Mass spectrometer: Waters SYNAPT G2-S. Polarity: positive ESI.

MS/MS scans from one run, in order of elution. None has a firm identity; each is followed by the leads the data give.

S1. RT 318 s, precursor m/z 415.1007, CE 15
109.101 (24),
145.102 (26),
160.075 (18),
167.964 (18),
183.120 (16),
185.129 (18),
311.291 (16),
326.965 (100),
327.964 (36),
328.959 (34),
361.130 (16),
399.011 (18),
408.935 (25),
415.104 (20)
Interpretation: Ion formula C17H20KN4O6+; adduct and structure open. This ion alone may not settle the call.

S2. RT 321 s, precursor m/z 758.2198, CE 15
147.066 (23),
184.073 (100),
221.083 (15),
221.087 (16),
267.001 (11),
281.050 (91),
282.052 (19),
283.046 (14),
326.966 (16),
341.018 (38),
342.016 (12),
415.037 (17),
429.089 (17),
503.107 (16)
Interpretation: Reads as siloxane background ion. A better scan would help confirm this.

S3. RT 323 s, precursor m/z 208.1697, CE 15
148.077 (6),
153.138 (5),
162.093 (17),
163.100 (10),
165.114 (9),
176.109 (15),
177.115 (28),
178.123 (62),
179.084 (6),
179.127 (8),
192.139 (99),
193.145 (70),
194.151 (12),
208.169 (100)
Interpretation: C13H22NO+; most likely C13H21NO as [M+H]+. No structure assigned. A better scan would help confirm this.
Fragment ions: m/z 208.169 precursor; m/z 192.139 C12H18NO+ (loss of CH4); m/z 178.123 C11H16NO+ (loss of C2H6)

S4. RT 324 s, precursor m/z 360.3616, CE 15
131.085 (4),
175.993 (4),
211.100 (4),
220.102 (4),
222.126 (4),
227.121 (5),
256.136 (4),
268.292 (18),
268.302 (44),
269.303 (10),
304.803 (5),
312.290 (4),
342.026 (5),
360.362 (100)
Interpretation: Tentatively Cetalkonium, CCCCCCCCCCCCCCCC[N+](C)(C)Cc1ccccc1 or a related isomer (C25H46N, [M]+).
Fragment ions: m/z 360.362 precursor; m/z 268.302 C18H38N+ (loss of C7H8); m/z 131.085 C10H11+
Structure candidates for C25H46N [M]+, most likely first: Cetalkonium, CCCCCCCCCCCCCCCC[N+](C)(C)Cc1ccccc1, p=58%; not listed, p=42%

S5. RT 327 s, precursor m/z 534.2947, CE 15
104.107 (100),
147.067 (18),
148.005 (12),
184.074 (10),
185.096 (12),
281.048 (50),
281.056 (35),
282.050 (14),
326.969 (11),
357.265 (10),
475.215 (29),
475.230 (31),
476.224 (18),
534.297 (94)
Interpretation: Likely the lipid LPC 16:0 (C24H50NO7P, [M+K]+). A better scan would help confirm this.
Fragment ions: m/z 534.297 precursor; m/z 281.056 C8H19KO6P+; m/z 185.096 C13H13O+; m/z 147.067 C6H11O4+; m/z 104.107 C5H14NO+

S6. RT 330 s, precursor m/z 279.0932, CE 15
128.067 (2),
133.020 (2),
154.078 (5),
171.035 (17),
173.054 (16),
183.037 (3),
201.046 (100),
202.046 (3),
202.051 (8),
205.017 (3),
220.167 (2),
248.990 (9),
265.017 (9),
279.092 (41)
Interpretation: Tentative composition C18H16OP+. A better scan would help confirm this.

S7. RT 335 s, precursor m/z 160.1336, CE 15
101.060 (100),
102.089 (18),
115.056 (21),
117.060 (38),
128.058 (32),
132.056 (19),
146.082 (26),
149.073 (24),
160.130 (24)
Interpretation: Tentative composition C8H18NO2+. Much of the strong signal is not assigned to this ion.

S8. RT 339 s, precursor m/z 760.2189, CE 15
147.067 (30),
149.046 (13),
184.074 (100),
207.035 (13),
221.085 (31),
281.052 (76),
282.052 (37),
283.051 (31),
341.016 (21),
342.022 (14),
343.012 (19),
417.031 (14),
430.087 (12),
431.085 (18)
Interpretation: Reads as siloxane background ion.

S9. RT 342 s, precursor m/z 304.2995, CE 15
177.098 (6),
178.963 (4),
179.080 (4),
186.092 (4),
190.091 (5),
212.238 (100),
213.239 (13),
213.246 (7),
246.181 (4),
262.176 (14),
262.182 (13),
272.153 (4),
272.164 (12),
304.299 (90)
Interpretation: Tentatively Benzododecinium, CCCCCCCCCCCC[N+](C)(C)Cc1ccccc1 or a related isomer (C21H38N, [M]+).
Fragment ions: m/z 304.299 precursor; m/z 212.238 C14H30N+ (loss of C7H8)
Structure candidates for C21H38N [M]+, most likely first: Benzododecinium, CCCCCCCCCCCC[N+](C)(C)Cc1ccccc1, p=58%; not listed, p=42%

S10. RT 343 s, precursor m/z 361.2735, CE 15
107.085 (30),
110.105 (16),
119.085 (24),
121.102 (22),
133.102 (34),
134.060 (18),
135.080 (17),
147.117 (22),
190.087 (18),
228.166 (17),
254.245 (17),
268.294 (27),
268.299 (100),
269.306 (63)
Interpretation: Tentative composition C23H37O3+.

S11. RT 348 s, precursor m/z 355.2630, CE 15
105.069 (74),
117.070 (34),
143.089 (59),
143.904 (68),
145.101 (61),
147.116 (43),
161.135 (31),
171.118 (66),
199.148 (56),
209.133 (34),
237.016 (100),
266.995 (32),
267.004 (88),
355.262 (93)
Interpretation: Tentative composition C24H35O2+. Much of the strong signal is not assigned to this ion.

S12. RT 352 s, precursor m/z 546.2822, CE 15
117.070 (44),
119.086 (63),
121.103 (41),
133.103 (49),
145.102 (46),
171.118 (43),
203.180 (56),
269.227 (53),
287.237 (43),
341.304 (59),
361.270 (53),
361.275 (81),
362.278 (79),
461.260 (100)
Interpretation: Tentative composition C26H45NO9P+. The call may need more than this one scan.
Fragment ions: m/z 361.275 C23H37O3+; m/z 287.237 C20H31O+; m/z 269.227 C20H29+; m/z 203.180 C15H23+; m/z 171.118 C13H15+; m/z 145.102 C11H13+; m/z 119.086 C9H11+; m/z 117.070 C9H9+

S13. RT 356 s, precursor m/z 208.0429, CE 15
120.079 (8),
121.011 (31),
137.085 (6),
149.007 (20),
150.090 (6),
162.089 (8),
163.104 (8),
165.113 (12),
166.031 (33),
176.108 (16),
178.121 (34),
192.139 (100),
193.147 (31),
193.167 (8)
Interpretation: Tentative composition C10H10NO2S+. The call may need more than this one scan. Much of the strong signal is not assigned to this ion. The spectrum may be mixed.

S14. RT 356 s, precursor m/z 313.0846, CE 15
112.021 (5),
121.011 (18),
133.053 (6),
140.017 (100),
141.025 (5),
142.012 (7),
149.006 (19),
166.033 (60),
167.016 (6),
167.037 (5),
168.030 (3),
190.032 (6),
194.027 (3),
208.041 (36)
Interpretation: [M+H]+ of C13H16N2O5S, probably Acetaminophen mercapturate, CC(=O)Nc1ccc(O)c(SCC(NC(C)=O)C(=O)O)c1.
Fragment ions: m/z 190.032 C10H8NOS+; m/z 167.016 C8H7O2S+; m/z 166.033 C8H8NOS+; m/z 149.006 C8H5OS+; m/z 140.017 C6H6NOS+; m/z 121.011 C7H5S+; m/z 112.021 C5H6NS+
Structure candidates for C13H16N2O5S [M+H]+, most likely first: Acetaminophen mercapturate, CC(=O)Nc1ccc(O)c(SCC(NC(C)=O)C(=O)O)c1, p=77%; not listed, p=23%

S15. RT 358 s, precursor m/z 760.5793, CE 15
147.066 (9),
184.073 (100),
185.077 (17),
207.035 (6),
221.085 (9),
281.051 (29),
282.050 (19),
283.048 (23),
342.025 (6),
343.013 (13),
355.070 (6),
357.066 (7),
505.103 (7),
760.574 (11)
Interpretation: C42H83NO8P+; most likely C42H82NO8P as [M+H]+. No structure assigned. A better scan would help confirm this. The spectrum may be mixed.
Fragment ions: m/z 184.073 C5H15NO4P+; m/z 147.066 C6H11O4+
